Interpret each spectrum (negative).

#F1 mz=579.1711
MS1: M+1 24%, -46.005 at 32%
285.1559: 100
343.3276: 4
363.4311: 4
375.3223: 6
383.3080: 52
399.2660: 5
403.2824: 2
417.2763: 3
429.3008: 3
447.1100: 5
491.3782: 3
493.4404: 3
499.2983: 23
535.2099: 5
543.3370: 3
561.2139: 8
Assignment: Tentative composition C27H31O14-. RT 2629 s. Energy setting: 35.

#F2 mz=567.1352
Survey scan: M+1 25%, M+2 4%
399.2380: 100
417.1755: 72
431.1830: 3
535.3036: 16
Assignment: Ion formula C25H27O15-; adduct and structure open. This scan alone may not settle the call. Some main peaks are unassigned, so the spectrum may be mixed. RT 2633 s. Energy setting: 35.

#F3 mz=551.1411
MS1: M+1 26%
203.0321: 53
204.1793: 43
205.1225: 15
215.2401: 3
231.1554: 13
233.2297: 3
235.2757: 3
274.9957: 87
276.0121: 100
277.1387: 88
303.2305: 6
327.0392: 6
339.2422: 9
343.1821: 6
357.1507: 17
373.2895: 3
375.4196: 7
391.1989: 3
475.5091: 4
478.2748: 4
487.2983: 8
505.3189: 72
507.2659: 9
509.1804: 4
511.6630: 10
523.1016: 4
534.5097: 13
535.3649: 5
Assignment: Tentative composition C25H27O14-. This scan alone may not settle the call. Some main peaks are unassigned, so the spectrum may be mixed. RT 2633 s. Energy setting: 35.

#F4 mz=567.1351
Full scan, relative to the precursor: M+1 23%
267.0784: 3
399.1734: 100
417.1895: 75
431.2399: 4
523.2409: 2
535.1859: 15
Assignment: Ion formula C25H27O15-; adduct and structure open. This scan alone may not settle the call. Some main peaks are unassigned, so the spectrum may be mixed. RT 2634 s. Energy setting: 35.

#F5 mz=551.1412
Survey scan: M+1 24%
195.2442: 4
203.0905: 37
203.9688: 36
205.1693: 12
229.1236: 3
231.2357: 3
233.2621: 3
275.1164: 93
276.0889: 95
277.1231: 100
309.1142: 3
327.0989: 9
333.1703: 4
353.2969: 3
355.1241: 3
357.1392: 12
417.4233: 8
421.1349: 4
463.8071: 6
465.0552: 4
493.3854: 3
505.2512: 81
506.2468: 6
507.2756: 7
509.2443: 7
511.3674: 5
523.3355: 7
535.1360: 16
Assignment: Tentative composition C25H27O14-. This scan alone may not settle the call. Some main peaks are unassigned, so the spectrum may be mixed. RT 2634 s. Energy setting: 35.

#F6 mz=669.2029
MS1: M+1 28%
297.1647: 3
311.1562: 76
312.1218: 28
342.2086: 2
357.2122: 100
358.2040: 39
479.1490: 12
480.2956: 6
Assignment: Ion formula C30H37O17-; adduct and structure open. This scan alone may not settle the call. RT 2635 s. Energy setting: 35.

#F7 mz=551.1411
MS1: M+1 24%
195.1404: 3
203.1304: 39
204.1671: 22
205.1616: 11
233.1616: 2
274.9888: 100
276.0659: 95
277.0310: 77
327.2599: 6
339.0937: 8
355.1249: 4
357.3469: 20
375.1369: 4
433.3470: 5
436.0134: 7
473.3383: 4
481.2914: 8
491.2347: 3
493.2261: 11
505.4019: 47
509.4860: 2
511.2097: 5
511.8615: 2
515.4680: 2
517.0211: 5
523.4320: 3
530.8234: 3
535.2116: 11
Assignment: Tentative composition C25H27O14-. This scan alone may not settle the call. RT 2637 s. Energy setting: 35.

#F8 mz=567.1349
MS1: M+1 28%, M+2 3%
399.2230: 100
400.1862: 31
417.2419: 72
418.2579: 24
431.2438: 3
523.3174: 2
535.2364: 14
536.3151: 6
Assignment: Ion formula C25H27O15-; adduct and structure open. This scan alone may not settle the call. Some main peaks are unassigned, so the spectrum may be mixed. RT 2637 s. Energy setting: 35.

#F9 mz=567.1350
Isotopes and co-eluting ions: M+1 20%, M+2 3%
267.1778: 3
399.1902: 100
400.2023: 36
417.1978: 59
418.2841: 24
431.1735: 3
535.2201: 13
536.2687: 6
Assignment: Ion formula C25H27O15-; adduct and structure open. This scan alone may not settle the call. Some main peaks are unassigned, so the spectrum may be mixed. RT 2638 s. Energy setting: 35.

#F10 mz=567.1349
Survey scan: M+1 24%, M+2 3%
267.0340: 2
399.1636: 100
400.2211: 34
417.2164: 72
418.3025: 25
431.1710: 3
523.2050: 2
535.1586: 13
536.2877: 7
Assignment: Ion formula C25H27O15-; adduct and structure open. This scan alone may not settle the call. Some main peaks are unassigned, so the spectrum may be mixed. RT 2640 s. Energy setting: 35.

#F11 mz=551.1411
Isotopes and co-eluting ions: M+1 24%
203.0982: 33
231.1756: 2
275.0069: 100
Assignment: Tentative composition C25H27O14-. This scan alone may not settle the call. RT 2642 s. Energy setting: 35.

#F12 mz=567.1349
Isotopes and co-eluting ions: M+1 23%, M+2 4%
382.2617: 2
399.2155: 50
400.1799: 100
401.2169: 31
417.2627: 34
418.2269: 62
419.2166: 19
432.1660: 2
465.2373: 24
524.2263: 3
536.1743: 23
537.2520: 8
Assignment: Ion formula C25H27O15-; adduct and structure open. This scan alone may not settle the call. Some main peaks are unassigned, so the spectrum may be mixed. RT 2643 s. Energy setting: 35.

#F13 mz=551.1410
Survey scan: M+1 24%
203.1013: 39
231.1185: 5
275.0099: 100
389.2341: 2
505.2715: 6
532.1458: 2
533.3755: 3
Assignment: Tentative composition C25H27O14-. This scan alone may not settle the call. Some main peaks are unassigned, so the spectrum may be mixed. RT 2644 s. Energy setting: 35.

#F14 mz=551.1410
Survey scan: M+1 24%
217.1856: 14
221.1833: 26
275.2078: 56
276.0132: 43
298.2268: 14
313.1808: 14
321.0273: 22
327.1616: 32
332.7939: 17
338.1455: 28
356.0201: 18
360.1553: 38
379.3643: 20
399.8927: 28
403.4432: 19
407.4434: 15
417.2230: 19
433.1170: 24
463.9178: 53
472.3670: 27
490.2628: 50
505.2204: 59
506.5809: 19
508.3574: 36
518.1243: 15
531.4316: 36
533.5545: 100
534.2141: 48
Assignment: Tentative composition C25H27O14-. Some main peaks are unassigned, so the spectrum may be mixed. RT 2644 s. Energy setting: 35.

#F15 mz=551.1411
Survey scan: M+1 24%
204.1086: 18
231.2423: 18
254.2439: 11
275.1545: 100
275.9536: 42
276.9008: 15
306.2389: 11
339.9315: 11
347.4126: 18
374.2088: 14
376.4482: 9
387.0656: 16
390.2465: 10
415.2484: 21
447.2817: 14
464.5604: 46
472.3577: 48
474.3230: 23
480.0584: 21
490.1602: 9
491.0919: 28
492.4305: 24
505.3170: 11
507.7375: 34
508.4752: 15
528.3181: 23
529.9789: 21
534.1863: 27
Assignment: Tentative composition C25H27O14-. This scan alone may not settle the call. Some main peaks are unassigned, so the spectrum may be mixed. RT 2646 s. Energy setting: 35.

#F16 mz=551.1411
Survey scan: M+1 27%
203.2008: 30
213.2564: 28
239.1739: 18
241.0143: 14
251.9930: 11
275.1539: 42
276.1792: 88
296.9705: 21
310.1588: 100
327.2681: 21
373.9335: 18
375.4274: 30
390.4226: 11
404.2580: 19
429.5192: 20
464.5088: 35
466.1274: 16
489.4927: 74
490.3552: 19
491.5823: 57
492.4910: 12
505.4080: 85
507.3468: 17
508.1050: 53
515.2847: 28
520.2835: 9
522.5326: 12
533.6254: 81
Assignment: Tentative composition C25H27O14-. Some main peaks are unassigned, so the spectrum may be mixed. RT 2649 s. Energy setting: 35.

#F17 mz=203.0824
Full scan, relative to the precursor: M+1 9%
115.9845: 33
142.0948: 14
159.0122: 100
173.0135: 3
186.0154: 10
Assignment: Tentative composition C11H11N2O2-. This scan alone may not settle the call. Some main peaks are unassigned, so the spectrum may be mixed. RT 2649 s. Energy setting: 35.

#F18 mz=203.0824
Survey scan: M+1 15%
115.9611: 28
142.0043: 15
159.0694: 100 C10H9NO-•
186.0261: 11
Assignment: C11H11N2O2-; most likely C11H12N2O2 as [M-H]-. No structure assigned. RT 2651 s. Energy setting: 35.

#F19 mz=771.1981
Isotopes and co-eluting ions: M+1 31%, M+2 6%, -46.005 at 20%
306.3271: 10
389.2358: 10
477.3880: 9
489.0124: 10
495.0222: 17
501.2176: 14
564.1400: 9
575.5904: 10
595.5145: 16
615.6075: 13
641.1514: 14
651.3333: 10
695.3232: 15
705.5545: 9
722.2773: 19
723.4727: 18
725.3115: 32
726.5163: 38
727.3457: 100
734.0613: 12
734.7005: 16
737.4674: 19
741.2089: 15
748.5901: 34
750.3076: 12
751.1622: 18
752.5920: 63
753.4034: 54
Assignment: Tentative composition C33H39O21-. This scan alone may not settle the call. Some main peaks are unassigned, so the spectrum may be mixed. RT 2651 s. Energy setting: 35.

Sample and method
Listed for the study as a whole: Petroselinum crispum, blank sample
Mass spectrometer: LTQ-FT (Thermo Fisher Scientific)
Sample metadata: treatment: cultivation shelf grown; organism: Petroselinum crispum; cultivar: Paramount; tissue: root
Data set: LC-MS analysis of parsley
